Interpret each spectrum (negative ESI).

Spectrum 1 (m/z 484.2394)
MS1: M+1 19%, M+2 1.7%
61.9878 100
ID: Candidate ion formulas, none certain: C20H38NO12- (score 0.79, explains 57%). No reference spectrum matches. RT = 5.1 min

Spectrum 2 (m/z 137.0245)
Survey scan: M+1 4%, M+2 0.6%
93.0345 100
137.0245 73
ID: C7H5O3-; most likely C7H6O3 as [M-H]-. No structure assigned. Class: Benzene and substituted derivatives. Estimated probability 0.94. RT = 5.4 min.
Chance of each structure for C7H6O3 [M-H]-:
- 30% Salicylic acid, O=C(O)c1ccccc1O
- 7% 4-Hydroxybenzoic acid, O=C(O)c1ccc(O)cc1
- 4% 3,4-Dihydroxybenzaldehyde, O=Cc1ccc(O)c(O)c1
- 59% something else
Assigned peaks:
- 93.0345 C6H5O-
- 137.0245 precursor

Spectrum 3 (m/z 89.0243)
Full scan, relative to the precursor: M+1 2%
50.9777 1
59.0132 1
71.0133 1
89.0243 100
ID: C3H5O3-; most likely C3H6O3 as [M-H]-. No structure assigned. Estimated probability 0.89. RT = 5.5 min.
Chance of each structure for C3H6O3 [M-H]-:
- 25% 2-(hydroxymethyl)oxiran-2-ol, OCC1(O)CO1
- 13% Glyceraldehyde, O=CC(O)CO
- 11% 3-(hydroxymethyl)oxiran-2-ol, OCC1OC1O
- 51% something else
Assigned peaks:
- 59.0132 C2H3O2-
- 71.0133 C3H3O2-
- 89.0243 precursor

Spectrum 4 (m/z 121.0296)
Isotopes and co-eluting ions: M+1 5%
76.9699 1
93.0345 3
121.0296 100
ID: Composition C7H5O2-; not identified further. This scan alone may not settle the call. Estimated probability 0.98. RT = 5.5 min.
Assigned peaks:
- 93.0345 C6H5O-
- 121.0296 precursor

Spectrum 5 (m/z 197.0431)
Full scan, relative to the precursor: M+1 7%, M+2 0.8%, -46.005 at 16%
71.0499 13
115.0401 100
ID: Tentative composition C7H10NaO5-. This ion alone may not settle the call. Estimated probability 0.82. RT = 5.7 min.
Assigned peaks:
- 71.0499 C4H7O-
- 115.0401 C5H7O3-

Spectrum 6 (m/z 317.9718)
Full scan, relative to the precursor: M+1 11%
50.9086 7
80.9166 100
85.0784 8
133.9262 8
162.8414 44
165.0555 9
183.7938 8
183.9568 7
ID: Reads as inorganic or metal-containing ion. Estimated probability 0.65. RT = 5.9 min

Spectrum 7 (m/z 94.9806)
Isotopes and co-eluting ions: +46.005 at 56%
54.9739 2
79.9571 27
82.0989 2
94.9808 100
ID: Tentatively Methanesulfonic acid, CS(=O)(=O)O (CH4O3S, [M-H]-). Class: Organic sulfonic acids and derivatives. Estimated probability 0.51. RT = 6.1 min.
Chance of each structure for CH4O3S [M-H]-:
- 51% Methanesulfonic acid, CS(=O)(=O)O
- 49% something else

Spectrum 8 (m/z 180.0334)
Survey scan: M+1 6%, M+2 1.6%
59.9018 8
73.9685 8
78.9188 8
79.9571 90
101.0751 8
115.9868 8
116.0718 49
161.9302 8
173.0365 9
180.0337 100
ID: Tentatively Acamprosate, CC(=O)NCCCS(=O)(=O)O (C5H11NO4S, [M-H]-). Class: Organic sulfonic acids and derivatives. Estimated probability 0.56. RT = 6.3 min.
Chance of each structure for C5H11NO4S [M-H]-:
- 56% Acamprosate, CC(=O)NCCCS(=O)(=O)O
- 14% 2-(propanoylamino)ethanesulfonic acid, CCC(=O)NCCS(=O)(=O)O
- 30% something else
Assigned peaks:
- 116.0718 C5H10NO2-
- 180.0337 precursor

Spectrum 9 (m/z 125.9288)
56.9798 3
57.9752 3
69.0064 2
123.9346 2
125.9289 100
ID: Reads as inorganic or metal-containing ion. Estimated probability 0.65. The spectrum may be mixed. RT = 6.5 min

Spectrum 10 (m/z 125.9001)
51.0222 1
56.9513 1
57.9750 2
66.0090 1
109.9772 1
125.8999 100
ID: Reads as inorganic or metal-containing ion. Estimated probability 0.65. The spectrum may be mixed. RT = 6.6 min

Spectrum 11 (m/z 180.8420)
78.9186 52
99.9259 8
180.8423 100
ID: Reads as inorganic or metal-containing ion. Estimated probability 0.65. The spectrum may be mixed. RT = 7.1 min

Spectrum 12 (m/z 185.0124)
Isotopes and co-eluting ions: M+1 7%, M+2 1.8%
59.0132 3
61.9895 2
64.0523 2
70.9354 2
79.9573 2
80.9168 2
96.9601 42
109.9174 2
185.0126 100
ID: Reads as inorganic or metal-containing ion. Estimated probability 0.80. RT = 7.5 min

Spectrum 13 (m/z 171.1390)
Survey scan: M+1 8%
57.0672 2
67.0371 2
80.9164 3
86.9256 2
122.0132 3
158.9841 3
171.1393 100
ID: Tentative composition C10H19O2-. RT = 7.6 min

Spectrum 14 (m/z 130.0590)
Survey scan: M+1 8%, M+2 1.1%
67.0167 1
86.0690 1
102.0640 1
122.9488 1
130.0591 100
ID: Tentative composition C6H9O3-. What was isolated is the M+1 isotope of that ion. RT = 8.0 min

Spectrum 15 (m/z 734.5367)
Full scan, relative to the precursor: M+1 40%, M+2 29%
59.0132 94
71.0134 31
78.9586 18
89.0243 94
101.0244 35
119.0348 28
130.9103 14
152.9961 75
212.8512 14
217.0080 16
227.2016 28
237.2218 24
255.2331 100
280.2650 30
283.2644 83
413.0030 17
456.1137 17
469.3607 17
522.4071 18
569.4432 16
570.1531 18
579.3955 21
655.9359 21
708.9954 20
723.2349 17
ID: By mass alone: 101.0244 C4H5O3-, 89.0243 C3H5O3-, 71.0134 C3H3O2-. Possible markers: 89.0243 (lactate). No confident formula. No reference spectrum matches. RT = 8.8 min

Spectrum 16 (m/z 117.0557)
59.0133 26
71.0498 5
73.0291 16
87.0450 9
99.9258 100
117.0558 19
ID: By mass alone: 87.0450 C4H7O2-, 73.0291 C3H5O2-, 59.0133 C2H3O2-. No confident formula. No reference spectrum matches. The spectrum may be mixed. RT = 9.0 min

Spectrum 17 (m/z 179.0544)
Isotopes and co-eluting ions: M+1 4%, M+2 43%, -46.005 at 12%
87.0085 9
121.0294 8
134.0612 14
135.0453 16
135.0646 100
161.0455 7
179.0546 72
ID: Composition C9H8NO3-; not identified further. What was isolated is the M+1 isotope of that ion. RT = 9.0 min

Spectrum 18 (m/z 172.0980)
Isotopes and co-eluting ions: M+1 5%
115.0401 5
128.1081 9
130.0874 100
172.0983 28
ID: Tentatively N-acetyl-l-leucine, CC(=O)NC(CC(C)C)C(=O)O or a related isomer (C8H15NO3, [M-H]-). Class: Carboxylic acids and derivatives. Estimated probability 0.52. RT = 9.0 min.
Chance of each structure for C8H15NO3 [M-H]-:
- 52% N-acetyl-l-leucine, CC(=O)NC(CC(C)C)C(=O)O
- 19% N-Acetyl-allo-isoleucine, CCC(C)C(NC(C)=O)C(=O)O
- 29% something else
Assigned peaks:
- 115.0401 C5H7O3-
- 128.1081 C7H14NO-
- 130.0874 C6H12NO2-
- 172.0983 precursor

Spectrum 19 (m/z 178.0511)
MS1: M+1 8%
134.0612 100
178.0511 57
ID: Tentatively Hippuric acid, O=C(O)CNC(=O)c1ccccc1 or a related isomer (C9H9NO3, [M-H]-). Estimated probability 0.69. RT = 9.0 min.
Chance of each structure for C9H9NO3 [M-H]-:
- 34% Hippuric acid, O=C(O)CNC(=O)c1ccccc1
- 66% something else
Assigned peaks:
- 134.0612 C8H8NO-
- 178.0511 precursor

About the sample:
Organism: Mus musculus
MS platform: Thermo Exactive Plus Orbitrap
Sample metadata: genotype: wild type; method: HILIC, negative mode; treatment: cystine starvation; time: 9 h; material: bone marrow-derived macrophages; chromatography: HILIC; XBridge BEH Amide (150 x 2.1mm, 2.5um)
Data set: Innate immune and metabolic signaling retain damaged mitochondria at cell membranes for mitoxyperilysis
